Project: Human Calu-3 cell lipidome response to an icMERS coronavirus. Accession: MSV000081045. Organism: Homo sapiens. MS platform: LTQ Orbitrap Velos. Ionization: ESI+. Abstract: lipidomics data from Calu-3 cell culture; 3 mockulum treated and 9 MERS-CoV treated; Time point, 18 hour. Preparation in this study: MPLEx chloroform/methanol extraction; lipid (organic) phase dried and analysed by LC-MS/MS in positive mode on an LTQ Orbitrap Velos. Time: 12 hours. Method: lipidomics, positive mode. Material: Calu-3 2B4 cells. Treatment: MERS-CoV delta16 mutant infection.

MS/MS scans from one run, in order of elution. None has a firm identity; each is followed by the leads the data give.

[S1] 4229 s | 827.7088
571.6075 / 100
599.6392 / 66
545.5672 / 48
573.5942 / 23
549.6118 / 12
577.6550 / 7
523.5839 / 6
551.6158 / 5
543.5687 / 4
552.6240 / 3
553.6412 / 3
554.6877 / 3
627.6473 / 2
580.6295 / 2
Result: Ion formula C51H96NaO6+; adduct and structure open. This scan alone may not settle the call.

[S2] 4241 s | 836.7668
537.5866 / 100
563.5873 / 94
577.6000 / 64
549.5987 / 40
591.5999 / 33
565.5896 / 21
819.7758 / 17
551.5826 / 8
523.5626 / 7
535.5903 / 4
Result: Best ion formula, uncertain: C52H102NO6+. This scan alone may not settle the call.

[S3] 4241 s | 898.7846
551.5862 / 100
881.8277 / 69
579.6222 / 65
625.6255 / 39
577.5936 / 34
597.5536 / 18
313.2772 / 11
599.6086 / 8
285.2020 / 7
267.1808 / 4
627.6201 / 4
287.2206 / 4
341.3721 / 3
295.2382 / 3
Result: Best ion formula, uncertain: C57H104NO6+.

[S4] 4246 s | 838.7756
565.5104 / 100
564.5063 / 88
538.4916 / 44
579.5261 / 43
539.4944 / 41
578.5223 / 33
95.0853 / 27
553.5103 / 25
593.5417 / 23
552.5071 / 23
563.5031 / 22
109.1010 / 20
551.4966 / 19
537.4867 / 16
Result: Best ion formula, uncertain: C52H102NO6+. The selected precursor is its M+2 isotope peak.

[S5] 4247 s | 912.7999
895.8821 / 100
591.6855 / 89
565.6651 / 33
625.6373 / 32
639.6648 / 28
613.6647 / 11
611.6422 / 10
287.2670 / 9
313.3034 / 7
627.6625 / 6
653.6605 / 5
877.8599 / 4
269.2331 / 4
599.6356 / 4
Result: Best ion formula, uncertain: C58H106NO6+.

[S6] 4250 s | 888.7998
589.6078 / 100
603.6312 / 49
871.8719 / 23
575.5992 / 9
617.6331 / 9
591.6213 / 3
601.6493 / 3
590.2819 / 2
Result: Best ion formula, uncertain: C56H106NO6+.

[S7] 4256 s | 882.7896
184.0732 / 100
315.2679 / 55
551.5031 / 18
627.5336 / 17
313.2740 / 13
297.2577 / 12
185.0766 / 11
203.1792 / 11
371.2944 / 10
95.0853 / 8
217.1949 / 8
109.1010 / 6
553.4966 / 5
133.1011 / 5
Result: Fragments with one fitting formula: 133.1011 C10H13+, 109.1010 C8H13+, 95.0853 C7H11+. Formula: undetermined. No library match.

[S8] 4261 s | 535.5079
97.1009 / 100 C7H13+
111.1167 / 60 C8H15+
95.0852 / 49 C7H11+
109.1009 / 35 C8H13+
121.1009 / 26 C9H13+
135.1169 / 25 C10H15+
535.5097 / 22 precursor
123.1165 / 22 C9H15+
125.1324 / 13 C9H17+
237.2215 / 13 C16H29O+
137.1324 / 11 C10H17+
163.1481 / 10 C12H19+
219.2106 / 10 C16H27+
481.4967 / 9 C32H65O2+
Result: Best ion formula, uncertain: C35H67O3+. Estimated probability 0.58.

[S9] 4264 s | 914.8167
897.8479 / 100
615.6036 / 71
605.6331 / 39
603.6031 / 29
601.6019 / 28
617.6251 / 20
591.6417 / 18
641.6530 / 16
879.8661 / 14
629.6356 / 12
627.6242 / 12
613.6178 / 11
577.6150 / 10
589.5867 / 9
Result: Best ion formula, uncertain: C58H108NO6+.

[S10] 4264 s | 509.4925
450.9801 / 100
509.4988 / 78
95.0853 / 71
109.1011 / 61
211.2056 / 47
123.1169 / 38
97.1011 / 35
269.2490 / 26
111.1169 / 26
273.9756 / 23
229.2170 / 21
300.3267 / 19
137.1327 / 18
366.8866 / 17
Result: Fragments with one fitting formula: 137.1327 C10H17+, 123.1169 C9H15+, 111.1169 C8H15+, 109.1011 C8H13+, 97.1011 C7H13+, 95.0853 C7H11+. Formula: undetermined. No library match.

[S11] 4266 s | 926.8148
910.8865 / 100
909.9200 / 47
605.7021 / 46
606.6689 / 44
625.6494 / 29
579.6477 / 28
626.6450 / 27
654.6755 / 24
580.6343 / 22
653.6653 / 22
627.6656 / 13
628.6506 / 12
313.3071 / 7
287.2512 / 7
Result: Best ion formula, uncertain: C59H108NO6+.

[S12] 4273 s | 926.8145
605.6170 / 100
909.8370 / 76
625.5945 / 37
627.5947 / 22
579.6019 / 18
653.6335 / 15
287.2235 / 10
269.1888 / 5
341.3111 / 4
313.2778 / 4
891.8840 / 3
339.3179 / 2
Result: Ion formula C59H108NO6+; adduct and structure open. This scan alone may not settle the call. Much of the strong signal is not assigned to this ion.

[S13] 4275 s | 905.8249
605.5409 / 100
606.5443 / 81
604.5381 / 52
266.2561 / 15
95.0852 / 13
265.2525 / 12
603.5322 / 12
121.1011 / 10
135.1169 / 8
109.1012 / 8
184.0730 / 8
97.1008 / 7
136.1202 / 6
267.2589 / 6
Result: Fragments with one fitting formula: 135.1169 C10H15+, 121.1011 C9H13+, 109.1012 C8H13+, 97.1008 C7H13+, 95.0852 C7H11+. Formula: undetermined. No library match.

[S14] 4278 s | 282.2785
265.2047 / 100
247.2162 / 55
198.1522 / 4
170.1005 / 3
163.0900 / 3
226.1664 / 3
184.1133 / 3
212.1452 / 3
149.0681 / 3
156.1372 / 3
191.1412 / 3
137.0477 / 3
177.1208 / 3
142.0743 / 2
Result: Ion formula C18H36NO+; adduct and structure open. This scan alone may not settle the call. Much of the strong signal is not assigned to this ion.

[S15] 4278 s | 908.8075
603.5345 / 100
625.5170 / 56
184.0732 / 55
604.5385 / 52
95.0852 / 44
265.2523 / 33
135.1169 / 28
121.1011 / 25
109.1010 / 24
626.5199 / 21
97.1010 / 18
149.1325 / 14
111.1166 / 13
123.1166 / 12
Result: Fragments with one fitting formula: 149.1325 C11H17+, 135.1169 C10H15+, 123.1166 C9H15+, 121.1011 C9H13+, 111.1166 C8H15+, 109.1010 C8H13+, 97.1010 C7H13+, 95.0852 C7H11+. Formula: undetermined. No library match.

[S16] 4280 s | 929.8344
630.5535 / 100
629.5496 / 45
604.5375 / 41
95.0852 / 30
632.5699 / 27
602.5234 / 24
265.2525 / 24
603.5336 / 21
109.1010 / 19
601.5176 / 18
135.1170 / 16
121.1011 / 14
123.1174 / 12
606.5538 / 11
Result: Best ion formula, uncertain: C59H110NO6+. The selected precursor is its M+1 isotope peak.

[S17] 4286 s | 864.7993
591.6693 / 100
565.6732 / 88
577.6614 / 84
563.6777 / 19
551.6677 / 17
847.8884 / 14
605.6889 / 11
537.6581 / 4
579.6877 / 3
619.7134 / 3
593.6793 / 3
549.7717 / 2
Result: Best ion formula, uncertain: C54H106NO6+.

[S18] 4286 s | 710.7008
297.2788 / 100 C19H37O2+
451.4511 / 87 C30H59O2+
269.2475 / 80 C17H33O2+
479.4833 / 63 C32H63O2+
325.3096 / 42 C21H41O2+
423.4190 / 34 C28H55O2+
243.2320 / 29 C15H31O2+
283.2640 / 27 C18H35O2+
397.4051 / 19 C26H53O2+
437.4339 / 17 C29H57O2+
425.4338 / 17 C28H57O2+
311.2944 / 17 C20H39O2+
465.4659 / 15 C31H61O2+
95.0851 / 14 C7H11+
Result: Likely formula C45H88O4 ([M+NH4]+, ion C45H92NO4+). Estimated probability 0.81.

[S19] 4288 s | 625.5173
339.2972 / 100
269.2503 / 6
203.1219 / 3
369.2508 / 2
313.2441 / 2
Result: Ion formula C39H70NaO4+; adduct and structure open. Another ion of the same compound would help confirm this. Much of the strong signal is not assigned to this ion.

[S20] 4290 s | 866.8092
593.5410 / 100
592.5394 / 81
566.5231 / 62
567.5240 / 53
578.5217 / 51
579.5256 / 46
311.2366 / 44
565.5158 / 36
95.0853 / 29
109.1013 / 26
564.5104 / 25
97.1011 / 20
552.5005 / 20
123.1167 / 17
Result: Best ion formula, uncertain: C54H106NO6+. The selected precursor is its M+2 isotope peak.

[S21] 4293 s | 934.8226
589.6657 / 100 C42H85+
651.6649 / 91 C43H87O3+
917.9308 / 75
649.6473 / 70 C43H85O3+
677.6732 / 44
627.6666 / 38
652.6656 / 35
650.6646 / 35
628.6417 / 21
678.6962 / 14
599.7562 / 7
653.7294 / 7
623.6129 / 7 C44H79O+
917.0850 / 7
Result: Best ion formula, uncertain: C61H108NO5+. This scan alone may not settle the call. Estimated probability 0.78.

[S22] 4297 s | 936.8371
311.2363 / 100 C22H31O+
312.2398 / 26
651.5262 / 20
293.2259 / 20 C22H29+
608.5623 / 18 C38H74NO4+
607.5657 / 18 C39H75O4+
184.0738 / 16 C9H12O4+•
95.0852 / 14 C7H11+
213.1638 / 14 C16H21+
629.5407 / 12
341.3053 / 11 C21H41O3+
185.1312 / 10
283.2432 / 9
679.5485 / 8
Result: Best ion formula, uncertain: C61H110NO5+.

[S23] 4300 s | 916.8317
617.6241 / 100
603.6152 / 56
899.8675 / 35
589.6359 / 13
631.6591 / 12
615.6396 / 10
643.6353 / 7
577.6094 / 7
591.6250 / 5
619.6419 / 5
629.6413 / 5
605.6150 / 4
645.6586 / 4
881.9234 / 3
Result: Best ion formula, uncertain: C58H110NO6+. This scan alone may not settle the call.

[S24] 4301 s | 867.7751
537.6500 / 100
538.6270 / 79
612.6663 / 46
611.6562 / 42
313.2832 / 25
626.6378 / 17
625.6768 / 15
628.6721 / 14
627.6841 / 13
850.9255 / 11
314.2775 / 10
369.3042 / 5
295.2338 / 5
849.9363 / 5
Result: Best ion formula, uncertain: C57H103O5+. This scan alone may not settle the call.

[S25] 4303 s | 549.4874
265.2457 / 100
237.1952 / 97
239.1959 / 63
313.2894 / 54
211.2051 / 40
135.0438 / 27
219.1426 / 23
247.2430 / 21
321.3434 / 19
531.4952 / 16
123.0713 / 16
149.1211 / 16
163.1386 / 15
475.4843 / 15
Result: Ion formula C35H65O4+; adduct and structure open. This scan alone may not settle the call.

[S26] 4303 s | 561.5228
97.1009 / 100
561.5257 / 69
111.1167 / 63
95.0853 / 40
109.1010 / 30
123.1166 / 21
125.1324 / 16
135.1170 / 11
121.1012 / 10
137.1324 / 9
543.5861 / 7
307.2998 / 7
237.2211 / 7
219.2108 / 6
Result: Tentative formulas, best first: C37H69O3+ (score 0.87, explains 96%). Assuming C37H69O3+: fragments: 307.2998 C21H39O+, 237.2211 C16H29O+, 219.2108 C16H27+, 137.1324 C10H17+, 135.1170 C10H15+, 125.1324 C9H17+, 123.1166 C9H15+, 121.1012 C9H13+, 111.1167 C8H15+, 109.1010 C8H13+, 97.1009 C7H13+, 95.0853 C7H11+. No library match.

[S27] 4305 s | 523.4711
95.0852 / 100 C7H11+
109.1010 / 64 C8H13+
123.1168 / 33 C9H15+
97.1009 / 21 C7H13+
523.4686 / 13 precursor
111.1167 / 12 C8H15+
137.1327 / 11 C10H17+
211.2057 / 9 C14H27O+
239.2367 / 5 C16H31O+
151.1470 / 4
193.1959 / 4
494.6921 / 2
440.4453 / 2
143.1603 / 2
Result: Best ion formula, uncertain: C33H63O4+.

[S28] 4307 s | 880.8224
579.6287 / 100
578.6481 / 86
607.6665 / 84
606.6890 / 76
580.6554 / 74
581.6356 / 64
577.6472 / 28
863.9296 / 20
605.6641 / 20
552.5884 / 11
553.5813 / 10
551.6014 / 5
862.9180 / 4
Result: Ion formula C55H108NO6+; adduct and structure open. The selected precursor is its M+2 isotope peak.

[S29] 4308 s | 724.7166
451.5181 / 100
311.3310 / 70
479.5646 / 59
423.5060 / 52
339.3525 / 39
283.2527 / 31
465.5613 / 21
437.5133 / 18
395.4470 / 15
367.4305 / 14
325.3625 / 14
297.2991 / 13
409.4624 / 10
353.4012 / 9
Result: Best ion formula, uncertain: C46H94NO4+. This scan alone may not settle the call.
